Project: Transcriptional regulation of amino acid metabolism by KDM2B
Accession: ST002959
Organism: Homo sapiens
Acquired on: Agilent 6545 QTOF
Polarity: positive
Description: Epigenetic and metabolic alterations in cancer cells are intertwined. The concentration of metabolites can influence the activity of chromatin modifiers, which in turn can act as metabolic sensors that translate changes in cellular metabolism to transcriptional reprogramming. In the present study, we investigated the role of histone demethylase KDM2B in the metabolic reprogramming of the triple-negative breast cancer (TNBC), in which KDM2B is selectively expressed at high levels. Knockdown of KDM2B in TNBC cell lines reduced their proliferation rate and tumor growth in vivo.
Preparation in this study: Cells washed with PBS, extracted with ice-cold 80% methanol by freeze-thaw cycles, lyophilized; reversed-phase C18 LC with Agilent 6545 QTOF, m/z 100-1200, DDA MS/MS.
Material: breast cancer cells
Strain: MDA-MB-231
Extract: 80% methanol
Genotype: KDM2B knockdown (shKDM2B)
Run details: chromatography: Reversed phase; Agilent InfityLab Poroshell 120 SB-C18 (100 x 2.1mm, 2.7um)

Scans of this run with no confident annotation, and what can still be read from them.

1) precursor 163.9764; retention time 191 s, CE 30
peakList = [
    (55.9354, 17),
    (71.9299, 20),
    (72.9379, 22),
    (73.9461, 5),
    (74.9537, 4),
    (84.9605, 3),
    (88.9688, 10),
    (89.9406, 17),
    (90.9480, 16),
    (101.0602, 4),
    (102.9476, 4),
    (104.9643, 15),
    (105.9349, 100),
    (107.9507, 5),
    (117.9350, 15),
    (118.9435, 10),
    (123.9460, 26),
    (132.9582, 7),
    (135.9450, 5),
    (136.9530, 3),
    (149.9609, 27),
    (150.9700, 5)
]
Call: Likely inorganic or metal-containing ion.

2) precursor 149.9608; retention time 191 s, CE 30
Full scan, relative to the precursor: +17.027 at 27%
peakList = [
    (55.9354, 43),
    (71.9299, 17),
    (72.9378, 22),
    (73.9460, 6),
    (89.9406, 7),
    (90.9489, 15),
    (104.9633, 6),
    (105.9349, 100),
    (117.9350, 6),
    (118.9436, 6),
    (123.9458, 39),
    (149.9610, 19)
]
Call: Likely inorganic or metal-containing ion.

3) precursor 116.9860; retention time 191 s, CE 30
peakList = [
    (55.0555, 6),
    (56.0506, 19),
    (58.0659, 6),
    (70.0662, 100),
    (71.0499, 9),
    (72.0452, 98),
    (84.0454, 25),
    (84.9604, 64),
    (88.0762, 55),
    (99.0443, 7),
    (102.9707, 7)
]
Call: Mass differences fit CH4O to 84.9604. No confident formula. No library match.

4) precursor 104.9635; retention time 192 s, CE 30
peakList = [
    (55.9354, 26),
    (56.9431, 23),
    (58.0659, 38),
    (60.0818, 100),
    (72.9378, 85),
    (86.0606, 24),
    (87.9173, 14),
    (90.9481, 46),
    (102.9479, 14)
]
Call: Probably not a sample metabolite as such: iron adduct ion, FeCH5O2+.

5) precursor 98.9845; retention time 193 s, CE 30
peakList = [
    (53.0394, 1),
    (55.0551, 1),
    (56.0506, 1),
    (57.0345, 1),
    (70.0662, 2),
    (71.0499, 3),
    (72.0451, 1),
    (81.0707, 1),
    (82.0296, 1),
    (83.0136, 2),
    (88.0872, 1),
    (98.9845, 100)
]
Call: No confident formula. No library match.

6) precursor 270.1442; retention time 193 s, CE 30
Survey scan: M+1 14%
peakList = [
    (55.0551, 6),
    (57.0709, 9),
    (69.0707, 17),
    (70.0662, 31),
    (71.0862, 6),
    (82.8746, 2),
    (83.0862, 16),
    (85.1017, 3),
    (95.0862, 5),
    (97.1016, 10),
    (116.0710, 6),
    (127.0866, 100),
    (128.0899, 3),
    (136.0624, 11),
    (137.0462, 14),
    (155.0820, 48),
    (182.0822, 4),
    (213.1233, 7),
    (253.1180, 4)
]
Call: Tentatively Gly-Pro-Pro, NCC(=O)N1CCCC1C(=O)N1CCCC1C(=O)O or a related isomer (C12H19N3O4, [M+H]+). Class: Carboxylic acids and derivatives.
Candidates for C12H19N3O4 [M+H]+, with the chance of each: Gly-Pro-Pro, NCC(=O)N1CCCC1C(=O)N1CCCC1C(=O)O (0.53) | none of these (0.47)
Assigned peaks: 55.0551 C4H7+ | 57.0709 C4H9+ | 69.0707 C5H9+ | 70.0662 C4H8N+ | 71.0862 C5H11+ | 83.0862 C6H11+ | 95.0862 C7H11+ | 97.1016 C7H13+ | 116.0710 C5H10NO2+ | 127.0866 C6H11N2O+ | 155.0820 C7H11N2O2+ | 182.0822 C9H12NO3+ | 213.1233 C10H17N2O3+

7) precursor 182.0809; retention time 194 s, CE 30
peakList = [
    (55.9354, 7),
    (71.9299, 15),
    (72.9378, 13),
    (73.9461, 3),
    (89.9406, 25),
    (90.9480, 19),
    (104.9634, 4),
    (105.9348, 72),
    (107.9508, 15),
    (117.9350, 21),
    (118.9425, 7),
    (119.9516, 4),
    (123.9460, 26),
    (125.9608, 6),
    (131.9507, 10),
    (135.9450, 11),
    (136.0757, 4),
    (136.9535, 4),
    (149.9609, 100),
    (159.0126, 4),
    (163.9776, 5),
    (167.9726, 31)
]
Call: The ion is C9H12NO3+. Possibly formed in the source. Some main peaks are unassigned, so the spectrum may be mixed.

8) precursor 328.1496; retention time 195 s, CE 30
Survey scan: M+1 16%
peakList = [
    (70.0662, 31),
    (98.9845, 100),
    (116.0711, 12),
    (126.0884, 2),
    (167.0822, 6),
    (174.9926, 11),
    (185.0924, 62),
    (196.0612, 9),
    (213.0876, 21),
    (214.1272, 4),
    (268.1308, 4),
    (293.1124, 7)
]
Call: The ion is C14H22N3O6+. Class: Polypeptides.
Assigned peaks: 70.0662 C4H8N+ | 116.0711 C5H10NO2+ | 167.0822 C8H11N2O2+ | 185.0924 C8H13N2O3+ | 196.0612 C9H10NO4+ | 213.0876 C9H13N2O4+ | 268.1308 C12H18N3O4+

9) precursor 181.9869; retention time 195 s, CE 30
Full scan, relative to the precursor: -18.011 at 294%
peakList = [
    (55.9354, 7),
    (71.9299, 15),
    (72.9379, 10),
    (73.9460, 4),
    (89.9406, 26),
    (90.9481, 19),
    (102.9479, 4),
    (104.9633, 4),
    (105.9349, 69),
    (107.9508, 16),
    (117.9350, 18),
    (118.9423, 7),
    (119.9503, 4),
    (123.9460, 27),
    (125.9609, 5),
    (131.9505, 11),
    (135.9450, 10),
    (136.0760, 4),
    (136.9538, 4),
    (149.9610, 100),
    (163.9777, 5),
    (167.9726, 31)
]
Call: Likely inorganic or metal-containing ion.

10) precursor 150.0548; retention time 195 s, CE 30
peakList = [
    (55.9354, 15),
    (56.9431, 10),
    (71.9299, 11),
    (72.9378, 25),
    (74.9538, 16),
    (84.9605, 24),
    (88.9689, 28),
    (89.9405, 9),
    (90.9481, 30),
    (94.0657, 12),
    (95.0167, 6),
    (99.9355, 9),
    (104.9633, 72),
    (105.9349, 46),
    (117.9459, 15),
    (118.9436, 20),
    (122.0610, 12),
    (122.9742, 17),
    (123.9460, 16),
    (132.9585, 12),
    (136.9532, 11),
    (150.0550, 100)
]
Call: Likely inorganic or metal-containing ion.

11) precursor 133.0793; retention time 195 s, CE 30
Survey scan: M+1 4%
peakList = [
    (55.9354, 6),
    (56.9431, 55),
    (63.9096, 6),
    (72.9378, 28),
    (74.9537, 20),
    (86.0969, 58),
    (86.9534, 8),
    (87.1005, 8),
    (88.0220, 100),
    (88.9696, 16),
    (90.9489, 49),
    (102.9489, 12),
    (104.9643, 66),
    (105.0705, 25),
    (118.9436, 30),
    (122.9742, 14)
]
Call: Ion formula probably C5H13N2S+. Some main peaks are unassigned, so the spectrum may be mixed.

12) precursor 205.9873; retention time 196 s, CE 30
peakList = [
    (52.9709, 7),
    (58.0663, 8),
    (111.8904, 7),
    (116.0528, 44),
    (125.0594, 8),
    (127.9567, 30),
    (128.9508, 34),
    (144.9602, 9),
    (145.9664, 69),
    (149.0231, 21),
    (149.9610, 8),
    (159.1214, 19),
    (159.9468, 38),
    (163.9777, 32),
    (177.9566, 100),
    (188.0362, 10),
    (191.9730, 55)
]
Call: Likely inorganic or metal-containing ion.

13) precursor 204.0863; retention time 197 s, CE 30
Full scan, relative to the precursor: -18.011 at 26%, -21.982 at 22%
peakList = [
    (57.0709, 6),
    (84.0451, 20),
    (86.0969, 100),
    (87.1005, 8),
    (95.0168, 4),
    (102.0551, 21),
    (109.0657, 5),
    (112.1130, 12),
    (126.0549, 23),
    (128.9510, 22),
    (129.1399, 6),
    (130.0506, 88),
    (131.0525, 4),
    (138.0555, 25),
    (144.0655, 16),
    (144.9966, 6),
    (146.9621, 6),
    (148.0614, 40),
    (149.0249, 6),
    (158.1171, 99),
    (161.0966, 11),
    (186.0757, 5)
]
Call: Tentatively 2-(propanoylamino)pentanedioic acid, CCC(=O)NC(CCC(=O)O)C(=O)O or a related isomer (C8H13NO5, [M+H]+). Class: Carboxylic acids and derivatives.
Candidates for C8H13NO5 [M+H]+, with the chance of each: 2-(propanoylamino)pentanedioic acid, CCC(=O)NC(CCC(=O)O)C(=O)O (0.22) | none of these (0.78)
Assigned peaks: 57.0709 C4H9+ | 84.0451 C4H6NO+ | 86.0969 C5H12N+ | 102.0551 C4H8NO2+ | 109.0657 C7H9O+ | 126.0549 C6H8NO2+ | 130.0506 C5H8NO3+ | 138.0555 C7H8NO2+ | 144.0655 C6H10NO3+ | 148.0614 C5H10NO4+

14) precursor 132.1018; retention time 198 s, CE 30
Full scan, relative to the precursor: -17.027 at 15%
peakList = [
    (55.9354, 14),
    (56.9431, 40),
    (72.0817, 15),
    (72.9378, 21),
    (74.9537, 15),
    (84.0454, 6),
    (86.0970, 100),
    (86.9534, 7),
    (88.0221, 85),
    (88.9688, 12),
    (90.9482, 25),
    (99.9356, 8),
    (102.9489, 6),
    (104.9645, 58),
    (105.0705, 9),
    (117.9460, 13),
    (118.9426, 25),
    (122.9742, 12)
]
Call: The ion is C6H14NO2+. Some main peaks are unassigned, so the spectrum may be mixed.

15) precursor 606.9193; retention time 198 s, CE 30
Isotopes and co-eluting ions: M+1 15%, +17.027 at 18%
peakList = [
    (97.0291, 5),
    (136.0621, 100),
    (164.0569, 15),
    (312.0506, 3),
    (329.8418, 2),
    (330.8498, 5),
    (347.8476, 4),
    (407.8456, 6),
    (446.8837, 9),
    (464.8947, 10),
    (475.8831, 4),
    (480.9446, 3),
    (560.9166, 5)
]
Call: Fragments with one fitting formula: 136.0621 C5H6N5+, 97.0291 C5H5O2+. Commonly read as 136.0621 (protonated adenine), though other structures fit. No confident formula. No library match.

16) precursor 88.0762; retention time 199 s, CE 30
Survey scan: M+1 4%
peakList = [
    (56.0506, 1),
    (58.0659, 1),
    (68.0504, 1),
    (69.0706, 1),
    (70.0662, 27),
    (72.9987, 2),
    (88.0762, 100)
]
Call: The ion is C4H10NO+.
Candidates, with the chance of each: Diethanolamine, OCCNCCO as [M+H-H2O]+ (0.28) | 1,2-dimethylaziridin-2-ol, CN1CC1(C)O as [M+H]+ (0.05) | 2-(1-Aziridinyl)ethanol, OCCN1CC1 as [M+H]+ (0.04) | none of these (0.63)
Assigned peaks: 70.0662 C4H8N+ | 88.0762 C4H10NO+ (precursor)

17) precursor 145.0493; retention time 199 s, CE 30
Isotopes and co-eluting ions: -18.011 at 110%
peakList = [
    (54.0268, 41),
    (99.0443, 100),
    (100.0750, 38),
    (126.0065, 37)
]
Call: The ion is C6H9O4+. Some main peaks are unassigned, so the spectrum may be mixed.

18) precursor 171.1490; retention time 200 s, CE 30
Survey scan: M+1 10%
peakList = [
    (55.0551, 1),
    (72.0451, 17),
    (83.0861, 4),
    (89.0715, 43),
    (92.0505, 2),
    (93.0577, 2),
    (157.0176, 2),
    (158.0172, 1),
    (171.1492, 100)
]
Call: Tentatively 3-Cyclohexyl-1,1-dimethylurea, CN(C)C(=O)NC1CCCCC1 (C9H18N2O, [M+H]+).
Candidates for C9H18N2O [M+H]+, with the chance of each: 3-Cyclohexyl-1,1-dimethylurea, CN(C)C(=O)NC1CCCCC1 (0.65) | none of these (0.35)
Assigned peaks: 72.0451 C3H6NO+ | 83.0861 C6H11+ | 89.0715 C3H9N2O+ | 92.0505 C6H6N+ | 171.1492 C9H19N2O+ (precursor)

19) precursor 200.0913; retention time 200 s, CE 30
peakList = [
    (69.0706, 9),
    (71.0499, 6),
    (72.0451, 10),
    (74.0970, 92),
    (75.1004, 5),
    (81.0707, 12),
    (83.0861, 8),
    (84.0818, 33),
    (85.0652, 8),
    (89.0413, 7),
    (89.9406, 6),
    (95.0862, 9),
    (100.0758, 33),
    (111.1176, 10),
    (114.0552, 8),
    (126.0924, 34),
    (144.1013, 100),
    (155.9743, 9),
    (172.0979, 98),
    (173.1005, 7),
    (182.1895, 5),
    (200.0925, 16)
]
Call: Ion formula probably C9H14NO4+.
Assigned peaks: 69.0706 C5H9+ | 71.0499 C4H7O+ | 72.0451 C3H6NO+ | 81.0707 C6H9+ | 83.0861 C6H11+ | 84.0818 C5H10N+ | 85.0652 C5H9O+ | 95.0862 C7H11+ | 100.0758 C5H10NO+ | 114.0552 C5H8NO2+ | 126.0924 C7H12NO+ | 172.0979 C8H14NO3+ | 200.0925 C9H14NO4+ (precursor)

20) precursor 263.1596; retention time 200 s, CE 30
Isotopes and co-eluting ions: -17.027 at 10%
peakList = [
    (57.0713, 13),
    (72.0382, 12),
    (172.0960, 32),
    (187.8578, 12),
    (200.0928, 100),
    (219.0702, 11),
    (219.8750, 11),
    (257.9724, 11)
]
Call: Ion formula probably C11H23N2O5+. This scan alone may not settle the call.

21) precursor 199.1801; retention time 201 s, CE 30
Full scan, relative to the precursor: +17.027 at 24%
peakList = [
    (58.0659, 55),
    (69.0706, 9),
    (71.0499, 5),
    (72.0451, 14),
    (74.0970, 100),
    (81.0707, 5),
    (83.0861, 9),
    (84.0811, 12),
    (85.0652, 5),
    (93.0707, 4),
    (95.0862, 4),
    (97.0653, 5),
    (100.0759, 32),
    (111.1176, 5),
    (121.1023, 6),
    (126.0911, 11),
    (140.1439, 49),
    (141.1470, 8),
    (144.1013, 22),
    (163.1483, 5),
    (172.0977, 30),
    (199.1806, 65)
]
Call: Ion formula probably C11H23N2O+.
Assigned peaks: 58.0659 C3H8N+ | 69.0706 C5H9+ | 71.0499 C4H7O+ | 72.0451 C3H6NO+ | 74.0970 C4H12N+ | 81.0707 C6H9+ | 83.0861 C6H11+ | 84.0811 C5H10N+ | 85.0652 C5H9O+ | 97.0653 C6H9O+ | 100.0759 C5H10NO+ | 111.1176 C8H15+ | 121.1023 C9H13+ | 126.0911 C7H12NO+ | 140.1439 C9H18N+ | 199.1806 C11H23N2O+ (precursor)

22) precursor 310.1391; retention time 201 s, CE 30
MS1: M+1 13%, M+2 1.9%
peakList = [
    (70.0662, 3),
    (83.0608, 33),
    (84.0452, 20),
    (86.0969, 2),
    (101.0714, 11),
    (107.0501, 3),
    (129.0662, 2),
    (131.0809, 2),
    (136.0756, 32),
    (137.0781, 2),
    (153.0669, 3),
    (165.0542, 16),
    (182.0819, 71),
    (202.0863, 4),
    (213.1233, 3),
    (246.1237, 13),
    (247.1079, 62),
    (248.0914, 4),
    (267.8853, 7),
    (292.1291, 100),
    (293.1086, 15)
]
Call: The ion is C14H20N3O5+. Class: Carboxylic acids and derivatives.
Assigned peaks: 83.0608 C4H7N2+ | 84.0452 C4H6NO+ | 101.0714 C4H9N2O+ | 136.0756 C8H10NO+ | 165.0542 C7H7N3O2+• | 182.0819 C9H12NO3+ | 247.1079 C13H15N2O3+
